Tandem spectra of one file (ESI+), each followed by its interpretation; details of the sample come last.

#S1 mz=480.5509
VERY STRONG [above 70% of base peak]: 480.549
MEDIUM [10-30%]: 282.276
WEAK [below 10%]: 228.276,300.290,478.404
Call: Tentative composition C33H70N+. RT 11.1 min.

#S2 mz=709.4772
VERY STRONG [above 70% of base peak]: 148.997 [C2H7NaO4P+],709.478 [precursor]
STRONG [30-70%]: 561.489 [C36H65O4+ (loss of C2H6NaO4P)],583.470
MEDIUM [10-30%]: 467.253 [C23H41NaO6P+],562.492,584.473
WEAK [below 10%]: 95.085,123.117 [C9H15+],147.117,167.008 [C2H9NaO5P+],225.221,263.240,429.237,447.244,468.256,563.496,573.494,585.474,587.501,601.480,706.467
Call: Likely CCCCCC=CCC=CCCCCCCCC(=O)OC(COC(=O)CCCCCCCCCCCCCC)COP(=O)(O)OCC or a close isomer (C38H71O8P, [M+Na]+). Likely class: Glycerophospholipids. Another ion of the same compound would help confirm this. RT 11.4 min.

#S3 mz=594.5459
VERY STRONG [above 70% of base peak]: 276.269 [C19H34N+]
MEDIUM [10-30%]: 259.239,277.271,294.275,300.292,558.530
WEAK [below 10%]: 111.118 [C8H15+],247.236,295.281,366.337 [C23H44NO2+],576.539
Call: Composition C37H72NO4+; not identified further. A better scan would help confirm this. RT 11.5 min.

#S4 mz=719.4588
VERY STRONG [above 70% of base peak]: 148.997 [C2H7NaO4P+],719.461 [precursor]
STRONG [30-70%]: 575.503,597.485 [C37H66NaO4+ (loss of C2H3O4P)]
MEDIUM [10-30%]: 441.239,465.239,549.490 [C35H65O4+ (loss of C4H4NaO4P)],573.489,576.508,595.470 [C37H64NaO4+ (loss of C2H5O4P)],596.474
WEAK [below 10%]: 167.008 [C2H9NaO5P+],170.978,239.235,299.195,301.210,443.255,463.222 [C23H37NaO6P+],550.489,574.492,598.488,717.440
Call: A weak lead: PA 36:4, C39H69O8P, [M+Na]+. A better scan would help confirm this. RT 11.8 min.

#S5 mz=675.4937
VERY STRONG [above 70% of base peak]: 549.488 [C35H65O4+ (loss of C2H7O4P)]
STRONG [30-70%]: 550.493
MEDIUM [10-30%]: 551.494
WEAK [below 10%]: 81.072,95.085 [C7H11+],97.100,109.101 [C8H13+],125.134,135.119,137.132,155.013,183.041 [C5H12O5P+],219.214,237.221 [C16H29O+],238.225,239.239,240.241,311.258,313.274 [C19H37O3+],546.463,552.508,575.512
Call: [M+H]+ of C37H71O8P; a weak lead is CCCCCCC=CCCCCCCCC(=O)OC(COC(=O)CCCCCCCCCCCCCCC)COP(=O)(O)OCC or something close to it. Likely class: Glycerophospholipids. RT 11.9 min.
Structure candidates for C37H71O8P [M+H]+, most likely first: CCCCCCC=CCCCCCCCC(=O)OC(COC(=O)CCCCCCCCCCCCCCC)COP(=O)(O)OCC, p=60%; CCCCCCCCCC=CCCCCCCCC(=O)OC(COC(=O)CCCCCCCCCCCC)COP(=O)(O)OCC, p=5%; other, p=35%

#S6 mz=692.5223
VERY STRONG [above 70% of base peak]: 148.997,549.488 [C35H65O4+ (loss of C2H10NO4P)]
STRONG [30-70%]: 550.490,571.469
WEAK [below 10%]: 95.086,121.102,123.117,149.130,167.007,183.043 [C12H7O2+],237.220,239.238 [C16H31O+],311.256,313.275,441.238,443.252,461.268,551.498,572.471,575.506,589.475,597.489
Call: Tentative composition C37H75NO8P+. RT 11.9 min.

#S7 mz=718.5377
VERY STRONG [above 70% of base peak]: 148.997,575.504 [C37H67O4+ (loss of C2H10NO4P)]
STRONG [30-70%]: 597.485 [C32H70O7P+ (loss of C7H7NO)]
MEDIUM [10-30%]: 467.253,576.507
WEAK [below 10%]: 95.084,109.101,123.115,167.007,183.042,239.237 [C16H31O+],263.236 [C18H31O+],313.275 [C19H37O3+],443.256,461.267,549.485,573.490 [C37H65O4+ (loss of C2H12NO4P)],574.496,577.512,595.472,598.489,615.499 [C39H67O5+ (loss of H10NO3P)]
Call: Composition C39H77NO8P+; not identified further. Likely class: Glycerophospholipids. RT 12.1 min.

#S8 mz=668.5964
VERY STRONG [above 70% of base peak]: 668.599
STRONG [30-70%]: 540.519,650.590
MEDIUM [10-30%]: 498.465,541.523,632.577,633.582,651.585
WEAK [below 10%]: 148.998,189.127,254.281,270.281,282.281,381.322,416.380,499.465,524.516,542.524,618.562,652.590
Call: Reads as inorganic or metal-containing ion. RT 12.1 min.

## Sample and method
Organism or sample type: Grifola frondosa
Acquired on: maXis
Study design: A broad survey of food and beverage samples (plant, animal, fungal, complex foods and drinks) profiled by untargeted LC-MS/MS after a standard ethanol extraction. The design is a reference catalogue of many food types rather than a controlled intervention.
Sample metadata: extract: ethanol-water (19:1); food category: food_source_fungi; method: C18 reverse phase UHPLC, ESI positive, Bruker maXis impact HD; setting: solid material, frozen; material: Mushrooms_raw
Project: GFOP - Food - Beverage - Data set 1
Tags: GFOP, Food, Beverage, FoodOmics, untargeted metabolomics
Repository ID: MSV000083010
